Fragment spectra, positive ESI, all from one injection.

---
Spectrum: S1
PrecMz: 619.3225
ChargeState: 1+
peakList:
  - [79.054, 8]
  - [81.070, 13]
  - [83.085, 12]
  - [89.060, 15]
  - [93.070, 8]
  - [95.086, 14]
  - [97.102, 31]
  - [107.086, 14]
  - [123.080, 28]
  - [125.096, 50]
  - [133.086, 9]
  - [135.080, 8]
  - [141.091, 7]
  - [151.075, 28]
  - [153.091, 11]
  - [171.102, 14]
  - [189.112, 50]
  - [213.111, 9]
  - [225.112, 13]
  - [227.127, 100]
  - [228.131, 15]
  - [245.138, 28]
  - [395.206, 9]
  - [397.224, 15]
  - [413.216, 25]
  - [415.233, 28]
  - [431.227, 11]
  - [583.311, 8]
Candidate ion formulas, none certain: C32H47N2O10+ (96% of fragment height). The first would be C32H46N2O10 as [M+H]+. Assuming C32H47N2O10+: main product ions: 431.227 C21H35O9+, 415.233 C21H35O8+, 413.216 C21H33O8+, 397.224 C21H33O7+, 395.206 C21H31O7+, 245.138 C12H21O5+, 227.127 C12H19O4+, 225.112 C12H17O4+, 189.112 C9H17O4+, 171.102 C9H15O3+, 153.091 C9H13O2+, 151.075 C9H11O2+, 141.091 C8H13O2+, 135.080 C9H11O+, 107.086 C8H11+, 97.102 C7H13+, 95.086 C7H11+, 93.070 C7H9+, 89.060 C4H9O2+, 83.085 C6H11+, 81.070 C6H9+, 79.054 C6H7+. RT 4.4 min.

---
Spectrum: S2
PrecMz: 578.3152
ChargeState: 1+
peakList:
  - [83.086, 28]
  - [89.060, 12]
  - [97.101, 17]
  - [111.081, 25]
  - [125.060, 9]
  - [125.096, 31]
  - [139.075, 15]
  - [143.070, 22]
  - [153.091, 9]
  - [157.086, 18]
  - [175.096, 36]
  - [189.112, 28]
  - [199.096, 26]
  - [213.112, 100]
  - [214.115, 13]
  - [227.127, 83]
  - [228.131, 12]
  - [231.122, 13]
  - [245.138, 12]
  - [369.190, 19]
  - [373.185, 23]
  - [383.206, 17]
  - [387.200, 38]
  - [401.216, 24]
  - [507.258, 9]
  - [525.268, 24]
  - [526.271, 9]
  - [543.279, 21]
Ion formula probably C27H48NO12+. RT 4.4 min.
Assigned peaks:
  m/z 543.279 C27H43O11+
  m/z 507.258 C27H39O9+
  m/z 401.216 C20H33O8+
  m/z 387.200 C19H31O8+
  m/z 383.206 C20H31O7+
  m/z 373.185 C18H29O8+
  m/z 245.138 C12H21O5+
  m/z 227.127 C12H19O4+
  m/z 213.112 C11H17O4+
  m/z 199.096 C10H15O4+
  m/z 189.112 C9H17O4+
  m/z 175.096 C8H15O4+
  m/z 157.086 C8H13O3+
  m/z 153.091 C9H13O2+
  m/z 143.070 C7H11O3+
  m/z 139.075 C8H11O2+
  m/z 125.060 C7H9O2+
  m/z 111.081 C7H11O+
  m/z 97.101 C7H13+
  m/z 89.060 C4H9O2+
  m/z 83.086 C6H11+

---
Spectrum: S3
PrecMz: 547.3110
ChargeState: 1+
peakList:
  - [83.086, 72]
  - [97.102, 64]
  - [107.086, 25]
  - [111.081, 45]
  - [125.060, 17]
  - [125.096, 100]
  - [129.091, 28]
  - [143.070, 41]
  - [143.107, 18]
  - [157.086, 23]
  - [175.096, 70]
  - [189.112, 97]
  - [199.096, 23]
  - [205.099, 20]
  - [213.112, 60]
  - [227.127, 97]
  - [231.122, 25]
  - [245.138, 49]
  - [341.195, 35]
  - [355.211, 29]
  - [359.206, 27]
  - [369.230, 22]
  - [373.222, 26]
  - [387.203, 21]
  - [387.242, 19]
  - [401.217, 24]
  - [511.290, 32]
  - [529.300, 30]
Ion formula probably C27H47O11+. RT 4.5 min.
Assigned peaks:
  m/z 529.300 C27H45O10+
  m/z 511.290 C27H43O9+
  m/z 401.217 C20H33O8+
  m/z 387.203 C19H31O8+
  m/z 373.222 C19H33O7+
  m/z 359.206 C18H31O7+
  m/z 355.211 C19H31O6+
  m/z 341.195 C18H29O6+
  m/z 245.138 C12H21O5+
  m/z 227.127 C12H19O4+
  m/z 213.112 C11H17O4+
  m/z 199.096 C10H15O4+
  m/z 189.112 C9H17O4+
  m/z 175.096 C8H15O4+
  m/z 157.086 C8H13O3+
  m/z 143.107 C8H15O2+
  m/z 143.070 C7H11O3+
  m/z 129.091 C7H13O2+
  m/z 125.060 C7H9O2+
  m/z 111.081 C7H11O+
  m/z 107.086 C8H11+
  m/z 97.102 C7H13+
  m/z 83.086 C6H11+

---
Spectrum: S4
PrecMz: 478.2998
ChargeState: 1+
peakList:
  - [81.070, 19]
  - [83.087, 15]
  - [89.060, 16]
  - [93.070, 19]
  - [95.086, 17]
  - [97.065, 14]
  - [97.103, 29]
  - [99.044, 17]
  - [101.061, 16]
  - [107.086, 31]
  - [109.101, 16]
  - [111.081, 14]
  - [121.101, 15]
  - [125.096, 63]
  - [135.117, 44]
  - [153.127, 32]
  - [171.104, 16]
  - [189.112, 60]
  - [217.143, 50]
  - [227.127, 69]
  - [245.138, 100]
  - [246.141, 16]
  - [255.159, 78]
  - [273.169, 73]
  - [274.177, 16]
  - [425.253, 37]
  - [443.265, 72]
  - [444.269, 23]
Ion formula probably C23H44NO9+. RT 4.5 min.
Assigned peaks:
  m/z 443.265 C23H39O8+
  m/z 425.253 C23H37O7+
  m/z 273.169 C14H25O5+
  m/z 255.159 C14H23O4+
  m/z 245.138 C12H21O5+
  m/z 227.127 C12H19O4+
  m/z 217.143 C11H21O4+
  m/z 189.112 C9H17O4+
  m/z 171.104 C12H13N+•
  m/z 153.127 C10H17O+
  m/z 135.117 C10H15+
  m/z 121.101 C9H13+
  m/z 111.081 C7H11O+
  m/z 109.101 C8H13+
  m/z 107.086 C8H11+
  m/z 99.044 C5H7O2+
  m/z 97.065 C6H9O+
  m/z 95.086 C7H11+
  m/z 93.070 C7H9+
  m/z 89.060 C4H9O2+
  m/z 81.070 C6H9+

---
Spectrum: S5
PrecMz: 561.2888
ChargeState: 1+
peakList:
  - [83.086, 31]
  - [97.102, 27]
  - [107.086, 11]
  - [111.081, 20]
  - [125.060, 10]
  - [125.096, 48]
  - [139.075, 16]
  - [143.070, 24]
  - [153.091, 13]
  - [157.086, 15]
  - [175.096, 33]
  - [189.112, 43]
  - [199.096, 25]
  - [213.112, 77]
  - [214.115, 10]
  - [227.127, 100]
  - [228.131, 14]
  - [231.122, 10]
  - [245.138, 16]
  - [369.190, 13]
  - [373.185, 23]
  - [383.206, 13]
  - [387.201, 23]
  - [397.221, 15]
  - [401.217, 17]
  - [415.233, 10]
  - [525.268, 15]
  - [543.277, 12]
Ion formula probably C27H45O12+. RT 4.4 min.
Assigned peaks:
  m/z 525.268 C27H41O10+
  m/z 415.233 C21H35O8+
  m/z 401.217 C20H33O8+
  m/z 397.221 C21H33O7+
  m/z 387.201 C19H31O8+
  m/z 383.206 C20H31O7+
  m/z 373.185 C18H29O8+
  m/z 369.190 C19H29O7+
  m/z 245.138 C12H21O5+
  m/z 227.127 C12H19O4+
  m/z 213.112 C11H17O4+
  m/z 199.096 C10H15O4+
  m/z 189.112 C9H17O4+
  m/z 175.096 C8H15O4+
  m/z 157.086 C8H13O3+
  m/z 153.091 C9H13O2+
  m/z 143.070 C7H11O3+
  m/z 139.075 C8H11O2+
  m/z 125.060 C7H9O2+
  m/z 111.081 C7H11O+
  m/z 107.086 C8H11+
  m/z 97.102 C7H13+
  m/z 83.086 C6H11+

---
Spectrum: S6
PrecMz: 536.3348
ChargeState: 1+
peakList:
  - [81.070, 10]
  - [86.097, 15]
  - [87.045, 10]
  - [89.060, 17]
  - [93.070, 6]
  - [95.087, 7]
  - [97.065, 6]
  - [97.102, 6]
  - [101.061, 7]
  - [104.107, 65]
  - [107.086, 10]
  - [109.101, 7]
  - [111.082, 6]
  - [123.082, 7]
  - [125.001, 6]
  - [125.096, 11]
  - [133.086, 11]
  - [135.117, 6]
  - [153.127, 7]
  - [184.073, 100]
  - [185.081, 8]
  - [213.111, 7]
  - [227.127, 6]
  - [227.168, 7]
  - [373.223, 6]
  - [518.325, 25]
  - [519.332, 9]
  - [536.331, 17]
Tentatively the lipid LPC 18:2;O (C26H50NO8P, [M+H]+). Confidence 0.78. RT 4.4 min.
Assigned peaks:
  m/z 536.331 C26H51NO8P+ (precursor)
  m/z 518.325 C26H49NO7P+
  m/z 227.127 C12H19O4+
  m/z 185.081 C9H13O4+
  m/z 184.073 C5H15NO4P+
  m/z 153.127 C10H17O+
  m/z 135.117 C10H15+
  m/z 109.101 C8H13+
  m/z 107.086 C8H11+
  m/z 104.107 C5H14NO+
  m/z 97.102 C7H13+
  m/z 97.065 C6H9O+
  m/z 93.070 C7H9+
  m/z 89.060 C4H9O2+
  m/z 87.045 C4H7O2+
  m/z 86.097 C5H12N+
  m/z 81.070 C6H9+

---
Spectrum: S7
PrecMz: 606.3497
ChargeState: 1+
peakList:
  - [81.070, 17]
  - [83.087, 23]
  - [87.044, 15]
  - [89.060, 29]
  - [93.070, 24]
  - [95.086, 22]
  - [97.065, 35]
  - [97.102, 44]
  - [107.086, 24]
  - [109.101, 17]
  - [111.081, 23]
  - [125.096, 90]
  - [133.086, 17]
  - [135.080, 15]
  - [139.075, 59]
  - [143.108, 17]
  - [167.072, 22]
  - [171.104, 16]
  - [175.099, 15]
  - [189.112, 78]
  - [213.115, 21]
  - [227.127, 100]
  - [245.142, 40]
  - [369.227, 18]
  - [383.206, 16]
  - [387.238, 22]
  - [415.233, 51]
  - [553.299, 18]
Ion formula probably C29H52NO12+. Confidence 0.81. RT 4.4 min.
Assigned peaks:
  m/z 553.299 C29H45O10+
  m/z 415.233 C21H35O8+
  m/z 387.238 C20H35O7+
  m/z 383.206 C20H31O7+
  m/z 369.227 C20H33O6+
  m/z 245.142 C15H19NO2+•
  m/z 227.127 C12H19O4+
  m/z 213.115 C14H15NO+•
  m/z 189.112 C9H17O4+
  m/z 175.099 C11H13NO+•
  m/z 171.104 C12H13N+•
  m/z 167.072 C12H9N+•
  m/z 139.075 C8H11O2+
  m/z 135.080 C9H11O+
  m/z 111.081 C7H11O+
  m/z 109.101 C8H13+
  m/z 107.086 C8H11+
  m/z 97.102 C7H13+
  m/z 97.065 C6H9O+
  m/z 95.086 C7H11+
  m/z 93.070 C7H9+
  m/z 89.060 C4H9O2+
  m/z 87.044 C4H7O2+
  m/z 81.070 C6H9+

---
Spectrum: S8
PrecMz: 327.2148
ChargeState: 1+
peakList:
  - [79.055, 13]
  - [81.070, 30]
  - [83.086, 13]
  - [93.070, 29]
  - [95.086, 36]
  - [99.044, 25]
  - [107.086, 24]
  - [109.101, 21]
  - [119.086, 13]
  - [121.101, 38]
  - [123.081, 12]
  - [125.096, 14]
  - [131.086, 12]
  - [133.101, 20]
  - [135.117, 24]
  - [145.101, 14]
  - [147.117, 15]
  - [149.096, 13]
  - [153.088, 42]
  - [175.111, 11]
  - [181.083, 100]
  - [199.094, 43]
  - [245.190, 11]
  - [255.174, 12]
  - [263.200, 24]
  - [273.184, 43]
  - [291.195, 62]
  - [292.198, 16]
Ion formula probably C18H31O5+. This scan alone may not settle the call. Confidence 0.86. RT 4.5 min.
Assigned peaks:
  m/z 291.195 C18H27O3+
  m/z 273.184 C18H25O2+
  m/z 263.200 C17H27O2+
  m/z 255.174 C18H23O+
  m/z 245.190 C17H25O+
  m/z 175.111 C12H15O+
  m/z 149.096 C10H13O+
  m/z 147.117 C11H15+
  m/z 145.101 C11H13+
  m/z 135.117 C10H15+
  m/z 131.086 C10H11+
  m/z 121.101 C9H13+
  m/z 119.086 C9H11+
  m/z 109.101 C8H13+
  m/z 107.086 C8H11+
  m/z 99.044 C5H7O2+
  m/z 95.086 C7H11+
  m/z 93.070 C7H9+
  m/z 83.086 C6H11+
  m/z 81.070 C6H9+
  m/z 79.055 C6H7+

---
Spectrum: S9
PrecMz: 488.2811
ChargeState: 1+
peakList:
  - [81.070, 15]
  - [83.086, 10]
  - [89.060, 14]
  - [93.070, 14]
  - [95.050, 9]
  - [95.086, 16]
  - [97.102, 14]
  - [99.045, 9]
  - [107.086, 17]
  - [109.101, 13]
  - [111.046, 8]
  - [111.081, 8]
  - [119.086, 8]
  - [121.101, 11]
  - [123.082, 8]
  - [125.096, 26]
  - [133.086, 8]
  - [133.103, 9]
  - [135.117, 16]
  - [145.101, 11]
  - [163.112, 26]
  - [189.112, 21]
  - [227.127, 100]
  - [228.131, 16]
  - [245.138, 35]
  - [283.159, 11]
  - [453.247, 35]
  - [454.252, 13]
Fragments with one fitting formula: 145.101 C11H13+, 135.117 C10H15+, 121.101 C9H13+, 119.086 C9H11+, 111.081 C7H11O+, 109.101 C8H13+, 107.086 C8H11+, 97.102 C7H13+, 95.086 C7H11+, 95.050 C6H7O+, 93.070 C7H9+, 89.060 C4H9O2+, 83.086 C6H11+, 81.070 C6H9+. RT 4.5 min.

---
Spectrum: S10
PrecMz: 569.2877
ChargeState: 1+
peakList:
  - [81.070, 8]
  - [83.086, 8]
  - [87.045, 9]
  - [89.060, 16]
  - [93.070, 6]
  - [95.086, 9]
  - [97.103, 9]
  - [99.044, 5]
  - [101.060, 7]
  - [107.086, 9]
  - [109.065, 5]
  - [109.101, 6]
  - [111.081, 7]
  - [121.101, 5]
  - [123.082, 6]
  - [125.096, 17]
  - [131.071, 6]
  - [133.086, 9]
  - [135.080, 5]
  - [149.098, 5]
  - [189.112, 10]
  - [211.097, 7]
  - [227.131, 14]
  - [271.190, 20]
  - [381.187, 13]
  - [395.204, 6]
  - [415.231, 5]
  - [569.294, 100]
Fragments with one fitting formula: 135.080 C9H11O+, 131.071 C6H11O3+, 121.101 C9H13+, 111.081 C7H11O+, 109.101 C8H13+, 109.065 C7H9O+, 107.086 C8H11+, 101.060 C5H9O2+, 99.044 C5H7O2+, 95.086 C7H11+, 93.070 C7H9+, 89.060 C4H9O2+, 87.045 C4H7O2+, 83.086 C6H11+, 81.070 C6H9+. RT 4.5 min.

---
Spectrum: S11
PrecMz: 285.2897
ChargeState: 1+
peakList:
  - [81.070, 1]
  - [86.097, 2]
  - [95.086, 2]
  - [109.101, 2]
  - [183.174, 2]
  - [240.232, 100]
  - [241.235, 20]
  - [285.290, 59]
Likely N-[3-(Dimethylamino)propyl]dodecanamide, CCCCCCCCCCCC(=O)NCCCN(C)C or a close isomer (C17H36N2O, [M+H]+). Confidence 0.74. RT 4.4 min.
Chance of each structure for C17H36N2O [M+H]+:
  74% N-[3-(Dimethylamino)propyl]dodecanamide, CCCCCCCCCCCC(=O)NCCCN(C)C
  26% something else
Assigned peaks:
  m/z 285.290 C17H37N2O+ (precursor)
  m/z 240.232 C15H30NO+

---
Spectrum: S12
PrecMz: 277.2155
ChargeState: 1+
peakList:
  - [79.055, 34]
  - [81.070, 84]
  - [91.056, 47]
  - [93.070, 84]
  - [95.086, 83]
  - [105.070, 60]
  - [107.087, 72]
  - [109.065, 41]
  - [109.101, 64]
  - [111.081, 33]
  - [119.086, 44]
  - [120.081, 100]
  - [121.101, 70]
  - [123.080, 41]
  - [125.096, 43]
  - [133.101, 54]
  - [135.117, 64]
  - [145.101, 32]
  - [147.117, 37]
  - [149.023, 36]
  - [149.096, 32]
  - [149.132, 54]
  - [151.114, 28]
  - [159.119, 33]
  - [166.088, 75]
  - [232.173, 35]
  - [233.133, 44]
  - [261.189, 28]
Fragments with one fitting formula: 149.132 C11H17+, 147.117 C11H15+, 145.101 C11H13+, 135.117 C10H15+, 121.101 C9H13+, 119.086 C9H11+, 111.081 C7H11O+, 109.101 C8H13+, 109.065 C7H9O+, 105.070 C8H9+, 95.086 C7H11+, 93.070 C7H9+, 81.070 C6H9+, 79.055 C6H7+. RT 4.4 min.

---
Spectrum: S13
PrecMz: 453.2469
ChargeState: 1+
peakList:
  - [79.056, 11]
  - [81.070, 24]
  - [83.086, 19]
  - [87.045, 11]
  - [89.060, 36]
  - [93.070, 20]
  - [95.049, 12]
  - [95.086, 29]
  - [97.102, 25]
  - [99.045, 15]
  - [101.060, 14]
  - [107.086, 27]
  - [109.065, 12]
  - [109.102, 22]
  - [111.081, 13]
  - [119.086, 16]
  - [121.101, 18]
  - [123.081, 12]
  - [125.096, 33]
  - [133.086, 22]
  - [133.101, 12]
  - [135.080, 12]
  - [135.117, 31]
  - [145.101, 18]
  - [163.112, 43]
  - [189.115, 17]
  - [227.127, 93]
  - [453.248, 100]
Ion formula probably C24H37O8+. This ion alone may not settle the call. Confidence 0.71. RT 4.5 min.
Assigned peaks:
  m/z 453.248 C24H37O8+ (precursor)
  m/z 227.127 C12H19O4+
  m/z 163.112 C11H15O+
  m/z 145.101 C11H13+
  m/z 135.117 C10H15+
  m/z 135.080 C9H11O+
  m/z 121.101 C9H13+
  m/z 119.086 C9H11+
  m/z 111.081 C7H11O+
  m/z 109.102 C8H13+
  m/z 109.065 C7H9O+
  m/z 107.086 C8H11+
  m/z 101.060 C5H9O2+
  m/z 99.045 C5H7O2+
  m/z 97.102 C7H13+
  m/z 95.086 C7H11+
  m/z 95.049 C6H7O+
  m/z 93.070 C7H9+
  m/z 89.060 C4H9O2+
  m/z 87.045 C4H7O2+
  m/z 83.086 C6H11+
  m/z 81.070 C6H9+

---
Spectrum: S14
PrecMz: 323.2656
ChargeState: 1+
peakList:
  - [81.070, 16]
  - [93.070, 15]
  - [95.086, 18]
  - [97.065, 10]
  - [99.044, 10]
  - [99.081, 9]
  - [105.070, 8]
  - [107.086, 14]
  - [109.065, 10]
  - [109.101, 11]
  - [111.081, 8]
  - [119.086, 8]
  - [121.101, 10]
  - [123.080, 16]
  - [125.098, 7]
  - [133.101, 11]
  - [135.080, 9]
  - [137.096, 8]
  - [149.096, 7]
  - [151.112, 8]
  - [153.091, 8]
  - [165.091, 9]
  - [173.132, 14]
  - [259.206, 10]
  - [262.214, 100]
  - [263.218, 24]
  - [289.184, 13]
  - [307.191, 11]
Fragments with one fitting formula: 121.101 C9H13+, 119.086 C9H11+, 111.081 C7H11O+, 109.101 C8H13+, 109.065 C7H9O+, 107.086 C8H11+, 105.070 C8H9+, 99.081 C6H11O+, 99.044 C5H7O2+, 97.065 C6H9O+, 95.086 C7H11+, 93.070 C7H9+, 81.070 C6H9+. RT 4.5 min.

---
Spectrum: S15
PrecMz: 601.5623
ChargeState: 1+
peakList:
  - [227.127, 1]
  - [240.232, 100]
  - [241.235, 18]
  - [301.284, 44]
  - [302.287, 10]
Ion formula probably C34H73N4O4+. Confidence 0.87. RT 4.4 min.
Chance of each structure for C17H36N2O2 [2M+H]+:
  30% lauramidopropyl dimethylamine oxide, CCCCCCCCCCCC(=O)NCCC[N+](C)(C)[O-]
  70% something else
Assigned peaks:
  m/z 301.284 C17H37N2O2+
  m/z 240.232 C15H30NO+

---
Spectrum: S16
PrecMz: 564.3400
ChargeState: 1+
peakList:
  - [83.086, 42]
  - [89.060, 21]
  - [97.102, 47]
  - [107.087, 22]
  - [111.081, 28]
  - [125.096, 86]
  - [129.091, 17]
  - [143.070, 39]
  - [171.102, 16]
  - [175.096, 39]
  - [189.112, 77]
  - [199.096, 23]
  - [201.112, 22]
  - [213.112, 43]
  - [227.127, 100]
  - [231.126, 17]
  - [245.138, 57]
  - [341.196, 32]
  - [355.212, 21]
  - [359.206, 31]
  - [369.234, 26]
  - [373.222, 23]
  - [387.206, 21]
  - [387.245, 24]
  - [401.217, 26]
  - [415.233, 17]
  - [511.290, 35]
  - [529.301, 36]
Ion formula probably C27H50NO11+. RT 4.5 min.
Assigned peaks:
  m/z 529.301 C27H45O10+
  m/z 511.290 C27H43O9+
  m/z 415.233 C21H35O8+
  m/z 401.217 C20H33O8+
  m/z 373.222 C19H33O7+
  m/z 359.206 C18H31O7+
  m/z 355.212 C19H31O6+
  m/z 341.196 C18H29O6+
  m/z 245.138 C12H21O5+
  m/z 231.126 C14H17NO2+•
  m/z 227.127 C12H19O4+
  m/z 213.112 C11H17O4+
  m/z 201.112 C10H17O4+
  m/z 199.096 C10H15O4+
  m/z 189.112 C9H17O4+
  m/z 175.096 C8H15O4+
  m/z 171.102 C9H15O3+
  m/z 143.070 C7H11O3+
  m/z 129.091 C7H13O2+
  m/z 111.081 C7H11O+
  m/z 97.102 C7H13+
  m/z 89.060 C4H9O2+
  m/z 83.086 C6H11+

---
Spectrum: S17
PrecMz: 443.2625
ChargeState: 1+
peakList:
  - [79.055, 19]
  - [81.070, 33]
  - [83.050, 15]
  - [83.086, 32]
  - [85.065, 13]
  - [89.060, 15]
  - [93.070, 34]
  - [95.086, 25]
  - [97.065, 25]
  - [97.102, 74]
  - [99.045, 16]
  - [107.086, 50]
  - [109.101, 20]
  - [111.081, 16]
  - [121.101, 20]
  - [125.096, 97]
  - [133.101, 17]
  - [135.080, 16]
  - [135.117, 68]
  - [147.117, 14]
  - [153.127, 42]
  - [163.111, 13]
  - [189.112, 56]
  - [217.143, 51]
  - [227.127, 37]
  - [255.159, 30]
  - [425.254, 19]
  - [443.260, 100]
Neutral losses: H2O to 425.254. Candidate ion formulas, none certain: C23H39O8+ (100% of fragment height). Assuming C23H39O8+: peaks explained: 425.254 C23H37O7+, 255.159 C14H23O4+, 227.127 C12H19O4+, 217.143 C11H21O4+, 189.112 C9H17O4+, 163.111 C11H15O+, 153.127 C10H17O+, 147.117 C11H15+, 135.117 C10H15+, 135.080 C9H11O+, 121.101 C9H13+, 111.081 C7H11O+, 109.101 C8H13+, 107.086 C8H11+, 99.045 C5H7O2+, 97.102 C7H13+, 97.065 C6H9O+, 95.086 C7H11+, 93.070 C7H9+, 89.060 C4H9O2+, 85.065 C5H9O+, 83.086 C6H11+, 81.070 C6H9+, 79.055 C6H7+. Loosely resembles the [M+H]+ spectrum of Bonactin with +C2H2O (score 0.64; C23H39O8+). RT 4.4 min.

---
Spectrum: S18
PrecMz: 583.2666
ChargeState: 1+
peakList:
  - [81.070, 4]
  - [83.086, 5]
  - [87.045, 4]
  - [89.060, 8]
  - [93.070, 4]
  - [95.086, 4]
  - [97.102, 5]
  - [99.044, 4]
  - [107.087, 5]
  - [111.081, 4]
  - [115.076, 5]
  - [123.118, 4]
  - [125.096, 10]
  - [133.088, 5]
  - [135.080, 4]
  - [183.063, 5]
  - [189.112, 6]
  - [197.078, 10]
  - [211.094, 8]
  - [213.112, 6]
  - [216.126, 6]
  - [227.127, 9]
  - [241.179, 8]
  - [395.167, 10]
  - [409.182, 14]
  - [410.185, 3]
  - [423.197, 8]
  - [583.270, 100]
Fragments with one fitting formula: 135.080 C9H11O+, 115.076 C6H11O2+, 111.081 C7H11O+, 99.044 C5H7O2+, 97.102 C7H13+, 95.086 C7H11+, 93.070 C7H9+, 89.060 C4H9O2+, 87.045 C4H7O2+, 83.086 C6H11+, 81.070 C6H9+. RT 4.4 min.

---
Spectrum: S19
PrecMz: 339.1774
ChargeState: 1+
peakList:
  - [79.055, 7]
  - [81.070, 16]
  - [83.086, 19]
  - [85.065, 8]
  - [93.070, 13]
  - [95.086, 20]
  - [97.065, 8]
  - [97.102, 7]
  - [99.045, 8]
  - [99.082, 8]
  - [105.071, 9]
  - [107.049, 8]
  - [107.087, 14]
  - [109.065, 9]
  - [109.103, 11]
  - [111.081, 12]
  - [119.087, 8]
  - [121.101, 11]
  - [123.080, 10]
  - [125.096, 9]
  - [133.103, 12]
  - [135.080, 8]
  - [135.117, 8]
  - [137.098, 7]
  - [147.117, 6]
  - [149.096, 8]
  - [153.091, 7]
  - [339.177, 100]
Ion formula probably C16H28NaO6+. This ion alone may not settle the call. Confidence 0.69. RT 4.4 min.
Assigned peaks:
  m/z 339.177 C16H28NaO6+ (precursor)
  m/z 153.091 C9H13O2+
  m/z 149.096 C10H13O+
  m/z 147.117 C11H15+
  m/z 135.117 C10H15+
  m/z 135.080 C9H11O+
  m/z 121.101 C9H13+
  m/z 111.081 C7H11O+
  m/z 109.065 C7H9O+
  m/z 107.049 C7H7O+
  m/z 97.102 C7H13+
  m/z 97.065 C6H9O+
  m/z 95.086 C7H11+
  m/z 93.070 C7H9+
  m/z 85.065 C5H9O+
  m/z 83.086 C6H11+
  m/z 81.070 C6H9+
  m/z 79.055 C6H7+

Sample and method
Source given for the study: environmental samples
Instrument: Q Exactive
Study design: Samples were analyzed by untargeted data-dependent MS/MS to profile the chemicals of the indoor habitat. The runs include blanks and a QC, and no treatment comparison is designed.
Setting: roommates apartment
Material: surface swab
Extract: 50% ethanol swab
Study: MS Human Habitat Group 4
Keywords: Room, floor, furniture, environment
Accession: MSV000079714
